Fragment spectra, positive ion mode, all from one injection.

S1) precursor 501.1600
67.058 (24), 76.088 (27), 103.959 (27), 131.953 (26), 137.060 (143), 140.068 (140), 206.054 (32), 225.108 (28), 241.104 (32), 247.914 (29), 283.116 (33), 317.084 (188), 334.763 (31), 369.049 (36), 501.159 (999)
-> Composition C20H30NaO13+; not identified further. This scan alone may not settle the call. Retention 0.8 min.

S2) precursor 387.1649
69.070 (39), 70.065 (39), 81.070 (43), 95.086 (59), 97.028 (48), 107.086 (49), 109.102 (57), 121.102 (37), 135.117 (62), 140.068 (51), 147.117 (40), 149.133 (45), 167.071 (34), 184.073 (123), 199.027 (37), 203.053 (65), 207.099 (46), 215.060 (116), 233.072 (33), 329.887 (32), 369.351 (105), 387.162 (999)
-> By mass alone: 149.133 C11H17+, 109.102 C8H13+, 107.086 C8H11+, 95.086 C7H11+, 81.070 C6H9+. Retention 0.8 min.

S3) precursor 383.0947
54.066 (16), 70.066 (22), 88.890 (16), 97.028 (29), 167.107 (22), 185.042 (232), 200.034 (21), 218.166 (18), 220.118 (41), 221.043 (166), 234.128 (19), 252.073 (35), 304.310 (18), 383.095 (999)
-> Mass differences fit C6H10O5 to 221.043. C15H20NaO10+; most likely C15H20O10 as [M+Na]+. No structure assigned. This scan alone may not settle the call. Estimated probability 0.92. Retention 0.8 min.

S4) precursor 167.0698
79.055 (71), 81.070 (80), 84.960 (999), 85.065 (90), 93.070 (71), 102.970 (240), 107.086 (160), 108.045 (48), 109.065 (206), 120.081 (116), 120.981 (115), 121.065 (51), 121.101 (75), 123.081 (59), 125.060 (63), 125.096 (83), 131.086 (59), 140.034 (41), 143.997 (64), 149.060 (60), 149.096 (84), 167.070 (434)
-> By mass alone: 109.065 C7H9O+, 107.086 C8H11+, 85.065 C5H9O+, 81.070 C6H9+, 79.055 C6H7+. Retention 0.7 min.

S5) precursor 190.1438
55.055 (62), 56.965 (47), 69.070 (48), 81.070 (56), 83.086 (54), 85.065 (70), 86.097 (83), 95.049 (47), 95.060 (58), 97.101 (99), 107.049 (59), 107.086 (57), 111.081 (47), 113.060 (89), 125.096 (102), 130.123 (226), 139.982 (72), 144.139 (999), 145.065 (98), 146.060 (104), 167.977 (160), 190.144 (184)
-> Mass differences fit CH2O2 to 144.139, C2H4O2 to 130.123. [M+H]+ of C9H19NO3; a weak lead is CC(C)CC(NC(C)CO)C(=O)O or something close to it. Class: Carboxylic acids and derivatives. Estimated probability 0.70. Retention 0.8 min.
Chance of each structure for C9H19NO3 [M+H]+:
CC(C)CC(NC(C)CO)C(=O)O (0.44)
CCC(C)C(NC(C)CO)C(=O)O (0.05)
2-(2-hydroxypropylamino)-4-methylpentanoic acid, CC(C)CC(NCC(C)O)C(=O)O (0.03)
something else (0.48)

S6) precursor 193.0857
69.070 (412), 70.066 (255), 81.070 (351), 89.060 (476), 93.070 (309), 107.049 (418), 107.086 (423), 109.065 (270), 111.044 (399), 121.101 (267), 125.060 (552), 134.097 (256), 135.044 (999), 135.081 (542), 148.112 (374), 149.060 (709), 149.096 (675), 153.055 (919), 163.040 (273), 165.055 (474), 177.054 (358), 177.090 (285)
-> Mass differences fit C2H4 to 165.055, CO2 to 149.096, C3H2O3 to 107.086. By mass alone: 153.055 C8H9O3+, 149.096 C10H13O+, 135.081 C9H11O+, 125.060 C7H9O2+, 107.086 C8H11+. Retention 0.8 min.

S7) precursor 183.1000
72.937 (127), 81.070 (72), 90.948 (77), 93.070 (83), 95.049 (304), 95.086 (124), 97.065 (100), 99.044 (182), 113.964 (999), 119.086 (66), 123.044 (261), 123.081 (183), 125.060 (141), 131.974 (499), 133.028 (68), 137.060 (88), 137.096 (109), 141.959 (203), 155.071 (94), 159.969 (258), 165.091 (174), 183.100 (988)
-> Ion formula probably C6H11N6O+. This scan alone may not settle the call. Much of the strong signal is not assigned to this ion. Retention 0.8 min.

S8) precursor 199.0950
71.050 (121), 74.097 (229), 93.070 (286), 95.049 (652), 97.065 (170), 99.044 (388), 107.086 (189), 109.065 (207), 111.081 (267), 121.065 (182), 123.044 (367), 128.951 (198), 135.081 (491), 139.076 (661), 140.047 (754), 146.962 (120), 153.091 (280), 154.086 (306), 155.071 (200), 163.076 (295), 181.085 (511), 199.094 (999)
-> Mass differences fit H2O to 181.085. By mass alone: 123.044 C7H7O2+, 111.081 C7H11O+, 99.044 C5H7O2+, 95.049 C6H7O+, 93.070 C7H9+. Retention 0.7 min.

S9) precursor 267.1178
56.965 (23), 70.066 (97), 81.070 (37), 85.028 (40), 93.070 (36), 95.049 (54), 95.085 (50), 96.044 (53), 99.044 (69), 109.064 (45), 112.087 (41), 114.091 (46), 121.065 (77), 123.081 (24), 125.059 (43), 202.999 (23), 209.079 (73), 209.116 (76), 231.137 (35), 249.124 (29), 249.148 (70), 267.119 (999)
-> By mass alone: 112.087 C5H10N3+, 99.044 C5H7O2+, 95.085 C7H11+, 85.028 C4H5O2+, 70.066 C4H8N+. Possible markers: 70.066 (proline immonium). Retention 0.7 min.

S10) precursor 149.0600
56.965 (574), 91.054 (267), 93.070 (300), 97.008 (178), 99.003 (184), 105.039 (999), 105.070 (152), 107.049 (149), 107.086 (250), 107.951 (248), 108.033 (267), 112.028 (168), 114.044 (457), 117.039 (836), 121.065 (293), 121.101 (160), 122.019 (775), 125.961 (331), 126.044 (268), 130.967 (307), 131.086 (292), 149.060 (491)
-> Mass differences fit CO to 121.065, C2H2O to 107.049, CO2 to 105.070. Peaks explained: 121.065 C8H9O+, 105.070 C8H9+, 93.070 C7H9+, 91.054 C7H7+. Ion formula probably C9H9O2+. Much of the strong signal is not assigned to this ion. Retention 0.7 min.

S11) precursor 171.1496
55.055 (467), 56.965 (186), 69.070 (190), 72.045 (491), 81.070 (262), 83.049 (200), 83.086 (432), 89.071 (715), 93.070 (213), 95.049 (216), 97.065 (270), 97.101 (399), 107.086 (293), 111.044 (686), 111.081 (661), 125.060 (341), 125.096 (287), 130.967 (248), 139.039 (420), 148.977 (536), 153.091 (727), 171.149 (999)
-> Main product ions: 111.081 C7H11O+, 97.101 C7H13+, 89.071 C3H9N2O+, 83.086 C6H11+, 72.045 C3H6NO+, 55.055 C4H7+. C9H19N2O+; most likely C9H18N2O as [M+H]+. No structure assigned. Estimated probability 0.92. Retention 0.8 min.
Chance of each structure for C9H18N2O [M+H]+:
3-Cyclohexyl-1,1-dimethylurea, CN(C)C(=O)NC1CCCCC1 (0.11)
something else (0.89)

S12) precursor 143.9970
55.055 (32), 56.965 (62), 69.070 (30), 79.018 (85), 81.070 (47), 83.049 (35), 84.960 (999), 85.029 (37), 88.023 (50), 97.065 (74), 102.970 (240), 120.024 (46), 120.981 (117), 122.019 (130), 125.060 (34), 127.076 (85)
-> Likely inorganic or metal-containing ion. Estimated probability 0.80. Retention 0.7 min.

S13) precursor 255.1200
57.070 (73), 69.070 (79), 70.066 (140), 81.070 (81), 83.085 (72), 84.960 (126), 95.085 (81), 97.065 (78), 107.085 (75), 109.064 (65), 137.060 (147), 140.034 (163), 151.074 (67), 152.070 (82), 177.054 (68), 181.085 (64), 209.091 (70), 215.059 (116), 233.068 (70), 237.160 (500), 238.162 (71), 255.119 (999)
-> By mass alone: 95.085 C7H11+, 83.085 C6H11+, 81.070 C6H9+, 69.070 C5H9+, 57.070 C4H9+. Retention 0.7 min.

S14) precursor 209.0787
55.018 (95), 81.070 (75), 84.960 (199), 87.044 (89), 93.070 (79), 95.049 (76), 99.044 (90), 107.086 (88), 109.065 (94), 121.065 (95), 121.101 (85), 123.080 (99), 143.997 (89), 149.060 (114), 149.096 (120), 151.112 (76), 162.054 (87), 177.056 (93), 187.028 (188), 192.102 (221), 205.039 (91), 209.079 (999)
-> Composition C9H14NaO4+; not identified further. This ion alone may not settle the call. Retention 0.7 min.

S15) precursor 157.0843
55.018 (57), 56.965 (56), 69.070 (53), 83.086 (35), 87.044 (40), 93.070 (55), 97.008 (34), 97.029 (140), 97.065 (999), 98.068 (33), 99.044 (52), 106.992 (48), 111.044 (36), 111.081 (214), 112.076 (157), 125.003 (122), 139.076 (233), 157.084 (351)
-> Ion formula probably C6H14NaO3+. This scan alone may not settle the call. Estimated probability 0.61. Retention 0.7 min.

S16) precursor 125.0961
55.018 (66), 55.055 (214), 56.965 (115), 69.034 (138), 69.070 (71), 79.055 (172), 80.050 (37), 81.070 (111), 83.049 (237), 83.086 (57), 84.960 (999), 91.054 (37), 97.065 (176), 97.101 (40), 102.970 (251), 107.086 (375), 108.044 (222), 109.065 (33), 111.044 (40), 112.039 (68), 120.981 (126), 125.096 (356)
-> Mass differences fit H2O to 107.086, C2H4 to 97.065, C3H6 to 83.049, C2H6O to 79.055. Ion formula probably C8H13O+. Possibly formed in the source. Retention 0.8 min.

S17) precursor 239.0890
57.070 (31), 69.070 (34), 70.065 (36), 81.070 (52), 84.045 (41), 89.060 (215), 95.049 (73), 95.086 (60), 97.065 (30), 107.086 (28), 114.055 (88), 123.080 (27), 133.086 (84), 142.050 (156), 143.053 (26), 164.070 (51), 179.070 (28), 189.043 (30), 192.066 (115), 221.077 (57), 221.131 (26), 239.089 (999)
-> By mass alone: 114.055 C5H8NO2+, 95.086 C7H11+, 95.049 C6H7O+, 89.060 C4H9O2+, 81.070 C6H9+. Possible markers: 89.060 (polyethylene glycol unit). Retention 0.8 min.

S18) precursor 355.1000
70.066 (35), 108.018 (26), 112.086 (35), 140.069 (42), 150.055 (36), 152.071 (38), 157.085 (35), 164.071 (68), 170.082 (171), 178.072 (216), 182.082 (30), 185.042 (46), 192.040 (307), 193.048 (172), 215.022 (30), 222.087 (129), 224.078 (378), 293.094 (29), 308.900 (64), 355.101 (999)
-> Mass differences fit C6H10O5 to 193.048. Ion formula probably C14H20NaO9+. This scan alone may not settle the call. Retention 0.7 min.

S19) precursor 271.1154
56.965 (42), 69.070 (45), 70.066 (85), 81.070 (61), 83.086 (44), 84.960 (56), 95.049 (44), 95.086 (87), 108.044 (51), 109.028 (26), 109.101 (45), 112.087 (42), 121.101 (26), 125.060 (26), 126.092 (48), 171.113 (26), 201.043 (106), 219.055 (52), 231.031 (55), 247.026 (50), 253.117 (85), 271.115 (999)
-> By mass alone: 126.092 C7H12NO+, 109.101 C8H13+, 95.086 C7H11+, 81.070 C6H9+, 70.066 C4H8N+. Possible markers: 70.066 (proline immonium). Retention 0.7 min.

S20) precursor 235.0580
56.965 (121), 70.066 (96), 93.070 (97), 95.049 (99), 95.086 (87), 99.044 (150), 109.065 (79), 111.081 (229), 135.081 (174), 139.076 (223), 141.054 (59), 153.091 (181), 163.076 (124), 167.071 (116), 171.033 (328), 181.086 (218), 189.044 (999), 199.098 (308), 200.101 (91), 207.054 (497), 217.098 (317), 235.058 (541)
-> Ion formula probably C10H12NaO5+. This scan alone may not settle the call. Retention 0.8 min.

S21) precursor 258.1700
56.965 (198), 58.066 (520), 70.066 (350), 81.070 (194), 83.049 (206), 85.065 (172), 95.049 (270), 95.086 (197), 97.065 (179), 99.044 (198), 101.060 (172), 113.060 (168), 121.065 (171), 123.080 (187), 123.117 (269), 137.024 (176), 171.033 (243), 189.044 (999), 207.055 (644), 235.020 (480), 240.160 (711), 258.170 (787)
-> Mass differences fit H2O to 240.160. Ion formula probably C13H24NO4+. Estimated probability 0.63. Retention 0.8 min.

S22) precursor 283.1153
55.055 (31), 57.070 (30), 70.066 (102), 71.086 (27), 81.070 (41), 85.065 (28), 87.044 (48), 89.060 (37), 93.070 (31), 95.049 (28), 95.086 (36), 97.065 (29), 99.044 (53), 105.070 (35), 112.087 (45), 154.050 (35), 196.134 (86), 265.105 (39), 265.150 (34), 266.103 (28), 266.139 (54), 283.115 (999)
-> Mass differences fit H2O to 265.105. By mass alone: 112.087 C5H10N3+, 99.044 C5H7O2+, 87.044 C4H7O2+, 81.070 C6H9+, 70.066 C4H8N+. Possible markers: 70.066 (proline immonium). Retention 0.6 min.

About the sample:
Sample origin: Homo sapiens
MS platform: Q Exactive
Run details: extract: ethanol-water (9:1); method: C18 positive ESI, Q Exactive; clinical group: healthy; material: feces
Dataset: Amerindians UrbanizationGradient
Tags: feces, urine, skin, urban
